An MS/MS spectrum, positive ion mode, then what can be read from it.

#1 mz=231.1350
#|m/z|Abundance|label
1|231.1348|81|C13H20NaO2+ precursor
2|208.9541|8|
3|164.9201|25|
4|151.1119|5|C10H15O+
5|139.0724|19|C6H12NaO2+
6|133.1011|5|C10H13+
7|127.0728|8|C5H12NaO2+
8|106.0734|9|
9|105.0701|100|C8H9+
10|96.9221|21|
What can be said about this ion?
Tentative composition C13H20NaO2+. Another ion of the same compound would help confirm this. Observed at 2.7 min.

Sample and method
Organism or sample type: Homo sapiens
Mass spectrometer: Q Exactive
Study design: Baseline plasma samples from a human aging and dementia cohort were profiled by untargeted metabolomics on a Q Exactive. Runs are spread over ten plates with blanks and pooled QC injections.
Material: blood plasma
Data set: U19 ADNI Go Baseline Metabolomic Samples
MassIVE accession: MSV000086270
